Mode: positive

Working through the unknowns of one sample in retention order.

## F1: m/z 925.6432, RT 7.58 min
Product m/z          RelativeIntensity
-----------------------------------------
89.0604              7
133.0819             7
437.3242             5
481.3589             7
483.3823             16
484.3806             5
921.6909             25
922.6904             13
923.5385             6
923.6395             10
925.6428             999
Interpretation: Tentative composition C46H94NaO16+. This ion alone may not settle the call.

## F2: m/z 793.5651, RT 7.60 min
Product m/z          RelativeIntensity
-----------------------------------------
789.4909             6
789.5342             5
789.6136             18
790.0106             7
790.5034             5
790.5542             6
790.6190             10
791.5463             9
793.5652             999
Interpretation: Tentative composition C40H82NaO13+. This ion alone may not settle the call.

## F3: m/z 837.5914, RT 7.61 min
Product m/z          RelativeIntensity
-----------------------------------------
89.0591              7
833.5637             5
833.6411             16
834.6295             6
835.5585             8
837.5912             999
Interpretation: Tentative composition C42H86NaO14+. This ion alone may not settle the call.

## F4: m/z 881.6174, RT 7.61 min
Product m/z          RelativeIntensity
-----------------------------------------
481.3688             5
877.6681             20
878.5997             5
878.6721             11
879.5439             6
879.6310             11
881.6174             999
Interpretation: Tentative composition C44H90NaO15+. This ion alone may not settle the call.

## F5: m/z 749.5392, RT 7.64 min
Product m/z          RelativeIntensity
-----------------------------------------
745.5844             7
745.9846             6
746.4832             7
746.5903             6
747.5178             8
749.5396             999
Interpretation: Tentative composition C38H78NaO12+. This ion alone may not settle the call.

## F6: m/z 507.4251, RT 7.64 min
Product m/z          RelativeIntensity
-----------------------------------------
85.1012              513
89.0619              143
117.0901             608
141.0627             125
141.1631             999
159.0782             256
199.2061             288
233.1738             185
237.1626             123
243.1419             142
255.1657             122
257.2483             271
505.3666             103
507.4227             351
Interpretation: Tentative composition C28H59O7+. (p = 0.57).
Peaks:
85.1012 = C6H13+
117.0901 = C6H13O2+
141.1631 = C10H21+
199.2061 = C13H27O+
233.1738 = C12H25O4+
257.2483 = C16H33O2+
507.4227 = precursor

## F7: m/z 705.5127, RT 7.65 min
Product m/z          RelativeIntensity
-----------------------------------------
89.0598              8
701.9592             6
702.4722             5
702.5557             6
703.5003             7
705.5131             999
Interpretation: Tentative composition C36H74NaO11+. This ion alone may not settle the call.

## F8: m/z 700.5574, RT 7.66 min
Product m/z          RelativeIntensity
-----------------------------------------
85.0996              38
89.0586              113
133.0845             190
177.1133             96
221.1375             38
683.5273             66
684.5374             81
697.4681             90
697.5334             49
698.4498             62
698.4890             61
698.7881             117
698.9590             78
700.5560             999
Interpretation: Tentative composition C36H78NO11+.

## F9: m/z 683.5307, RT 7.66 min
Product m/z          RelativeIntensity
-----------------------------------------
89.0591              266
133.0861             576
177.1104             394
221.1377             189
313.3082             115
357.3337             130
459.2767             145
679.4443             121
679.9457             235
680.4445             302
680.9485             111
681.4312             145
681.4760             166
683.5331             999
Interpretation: Tentative composition C36H75O11+. This scan alone may not settle the call.

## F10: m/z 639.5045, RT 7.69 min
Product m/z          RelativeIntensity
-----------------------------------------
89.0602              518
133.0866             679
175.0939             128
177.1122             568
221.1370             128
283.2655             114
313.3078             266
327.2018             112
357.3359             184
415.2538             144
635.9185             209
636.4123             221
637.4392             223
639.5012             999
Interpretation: Tentative composition C34H71O10+. This scan alone may not settle the call. (p = 0.78).
Possible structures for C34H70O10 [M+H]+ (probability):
CCCCCCCCCCCCCCCCOCCOCCOCCOCCOCCOCCOCCOCCOCCO: 0.15
CC(C)(C)OCCCCCCCCCCCCCCOCCOCCOCCOCCOCCOCCOCCOCCO: 0.04
not listed: 0.81
Peaks:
327.2018 = C14H31O8+
357.3359 = C22H45O3+
415.2538 = C18H39O10+
639.5012 = precursor

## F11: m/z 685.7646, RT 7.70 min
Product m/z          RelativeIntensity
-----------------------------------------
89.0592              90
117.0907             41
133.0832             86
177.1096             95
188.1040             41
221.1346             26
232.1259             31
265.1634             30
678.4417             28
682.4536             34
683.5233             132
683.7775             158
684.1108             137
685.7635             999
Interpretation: Fragments with one fitting formula: 117.0907 C6H13O2+, 89.0592 C4H9O2+. Possible markers: 89.0592 (polyethylene glycol unit).

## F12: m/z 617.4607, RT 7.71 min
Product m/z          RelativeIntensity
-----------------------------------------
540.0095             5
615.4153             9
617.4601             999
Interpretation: Tentative composition C32H66NaO9+. This ion alone may not settle the call.

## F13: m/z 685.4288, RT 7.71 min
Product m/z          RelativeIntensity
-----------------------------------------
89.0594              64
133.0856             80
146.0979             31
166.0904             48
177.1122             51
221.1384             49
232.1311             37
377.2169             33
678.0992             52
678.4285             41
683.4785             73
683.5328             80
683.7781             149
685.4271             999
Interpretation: Fragments with one fitting formula: 133.0856 C6H13O3+, 89.0594 C4H9O2+. Possible markers: 133.0856 (polyethylene glycol unit), 89.0594 (polyethylene glycol unit).

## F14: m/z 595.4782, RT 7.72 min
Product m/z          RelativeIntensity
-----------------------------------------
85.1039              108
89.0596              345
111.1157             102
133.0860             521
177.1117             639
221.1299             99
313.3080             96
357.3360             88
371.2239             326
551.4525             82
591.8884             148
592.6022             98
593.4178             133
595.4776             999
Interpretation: C32H67O9+; most likely C32H66O9 as [M+H]+. No structure assigned. Class: Organooxygen compounds. (p = 0.82).
Possible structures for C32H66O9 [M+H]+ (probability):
CCCCCCCCCCCCCCCCOCCOCCOCCOCCOCCOCCOCCOCCO: 0.43
CCCCCCCCCCCCCCCCC(O)COCCOCCOCCOCCOCCOCCOCCO: 0.05
not listed: 0.52
Peaks:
111.1157 = C8H15+
357.3360 = C22H45O3+
551.4525 = C30H63O8+ (C2H4O lost)
595.4776 = precursor

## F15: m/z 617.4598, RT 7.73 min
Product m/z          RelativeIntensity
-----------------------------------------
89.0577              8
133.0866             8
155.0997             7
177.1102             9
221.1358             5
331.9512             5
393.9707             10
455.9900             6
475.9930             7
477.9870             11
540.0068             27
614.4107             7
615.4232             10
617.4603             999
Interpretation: Tentative composition C32H66NaO9+. This ion alone may not settle the call.

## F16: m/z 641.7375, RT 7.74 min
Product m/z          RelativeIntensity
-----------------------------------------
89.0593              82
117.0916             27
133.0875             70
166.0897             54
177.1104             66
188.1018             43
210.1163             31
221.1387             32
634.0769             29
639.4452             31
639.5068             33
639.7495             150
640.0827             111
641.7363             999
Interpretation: Fragments with one fitting formula: 89.0593 C4H9O2+. Possible markers: 89.0593 (polyethylene glycol unit).

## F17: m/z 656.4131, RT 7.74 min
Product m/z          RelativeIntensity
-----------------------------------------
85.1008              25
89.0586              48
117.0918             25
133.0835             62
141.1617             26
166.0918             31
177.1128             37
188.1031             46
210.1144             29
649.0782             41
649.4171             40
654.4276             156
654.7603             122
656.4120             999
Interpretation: Fragments with one fitting formula: 85.1008 C6H13+.

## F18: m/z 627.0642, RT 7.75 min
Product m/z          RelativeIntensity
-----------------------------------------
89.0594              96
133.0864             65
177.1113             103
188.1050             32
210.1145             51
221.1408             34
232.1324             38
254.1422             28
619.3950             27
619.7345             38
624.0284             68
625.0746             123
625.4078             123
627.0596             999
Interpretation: Fragments with one fitting formula: 133.0864 C6H13O3+, 89.0594 C4H9O2+. Possible markers: 133.0864 (polyethylene glycol unit), 89.0594 (polyethylene glycol unit).

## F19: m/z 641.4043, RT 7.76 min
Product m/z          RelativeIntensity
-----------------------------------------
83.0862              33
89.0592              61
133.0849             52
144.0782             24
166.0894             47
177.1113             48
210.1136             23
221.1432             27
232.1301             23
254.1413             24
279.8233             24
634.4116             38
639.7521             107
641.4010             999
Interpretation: Tentative composition C36H58NaO8+. This scan alone may not settle the call.

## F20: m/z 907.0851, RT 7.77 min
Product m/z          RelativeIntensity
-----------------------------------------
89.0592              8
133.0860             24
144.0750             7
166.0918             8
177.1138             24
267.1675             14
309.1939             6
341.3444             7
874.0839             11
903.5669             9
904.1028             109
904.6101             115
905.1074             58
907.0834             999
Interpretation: Fragments with one fitting formula: 133.0860 C6H13O3+, 89.0592 C4H9O2+. Possible markers: 133.0860 (polyethylene glycol unit).

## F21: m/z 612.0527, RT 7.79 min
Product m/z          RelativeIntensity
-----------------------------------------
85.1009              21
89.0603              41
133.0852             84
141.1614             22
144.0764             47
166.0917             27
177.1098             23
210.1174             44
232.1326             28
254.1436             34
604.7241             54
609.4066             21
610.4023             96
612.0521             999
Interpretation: Fragments with one fitting formula: 144.0764 C5H10N3O2+, 85.1009 C6H13+.

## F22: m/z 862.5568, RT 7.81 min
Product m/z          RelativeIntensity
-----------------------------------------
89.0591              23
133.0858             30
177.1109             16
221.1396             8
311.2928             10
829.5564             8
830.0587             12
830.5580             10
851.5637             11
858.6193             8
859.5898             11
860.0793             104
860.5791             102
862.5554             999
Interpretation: Fragments with one fitting formula: 133.0858 C6H13O3+, 89.0591 C4H9O2+. Possible markers: 133.0858 (polyethylene glycol unit), 89.0591 (polyethylene glycol unit).

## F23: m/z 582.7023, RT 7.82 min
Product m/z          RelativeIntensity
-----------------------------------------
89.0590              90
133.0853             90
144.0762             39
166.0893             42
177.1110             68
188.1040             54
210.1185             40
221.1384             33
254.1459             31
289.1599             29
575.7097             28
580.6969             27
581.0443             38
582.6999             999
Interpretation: Fragments with one fitting formula: 144.0762 C5H10N3O2+, 89.0590 C4H9O2+. Possible markers: 89.0590 (polyethylene glycol unit).

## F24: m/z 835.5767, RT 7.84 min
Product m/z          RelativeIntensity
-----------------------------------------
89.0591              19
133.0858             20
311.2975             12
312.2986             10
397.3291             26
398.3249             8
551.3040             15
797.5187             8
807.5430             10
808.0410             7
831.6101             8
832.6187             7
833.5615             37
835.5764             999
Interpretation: Tentative composition C42H84NaO14+. This ion alone may not settle the call.

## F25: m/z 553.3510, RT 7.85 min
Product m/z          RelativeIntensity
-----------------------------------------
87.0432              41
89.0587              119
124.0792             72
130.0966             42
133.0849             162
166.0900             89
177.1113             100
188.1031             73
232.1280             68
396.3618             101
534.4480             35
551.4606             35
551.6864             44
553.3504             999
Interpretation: Tentative composition C32H50NaO6+. This scan alone may not settle the call.

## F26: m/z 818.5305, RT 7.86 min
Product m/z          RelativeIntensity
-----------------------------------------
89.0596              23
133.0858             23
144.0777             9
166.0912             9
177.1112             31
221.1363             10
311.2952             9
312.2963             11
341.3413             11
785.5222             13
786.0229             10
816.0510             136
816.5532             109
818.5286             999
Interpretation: Tentative composition C46H77NO9P+. This scan alone may not settle the call.

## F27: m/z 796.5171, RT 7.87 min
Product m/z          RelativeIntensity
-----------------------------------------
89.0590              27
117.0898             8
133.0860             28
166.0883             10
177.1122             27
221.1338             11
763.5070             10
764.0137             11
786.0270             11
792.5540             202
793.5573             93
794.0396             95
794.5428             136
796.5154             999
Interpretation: Fragments with one fitting formula: 133.0860 C6H13O3+, 89.0590 C4H9O2+.

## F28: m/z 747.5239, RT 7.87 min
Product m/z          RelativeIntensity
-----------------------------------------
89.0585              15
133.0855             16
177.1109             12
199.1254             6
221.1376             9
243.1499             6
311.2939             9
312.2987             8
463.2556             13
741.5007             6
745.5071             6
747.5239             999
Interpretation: Tentative composition C38H76NaO12+. This scan alone may not settle the call.

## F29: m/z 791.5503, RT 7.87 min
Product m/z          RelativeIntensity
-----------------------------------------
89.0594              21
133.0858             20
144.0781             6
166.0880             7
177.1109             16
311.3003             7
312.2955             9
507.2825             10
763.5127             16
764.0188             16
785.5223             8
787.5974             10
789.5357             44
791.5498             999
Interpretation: Tentative composition C40H80NaO13+.
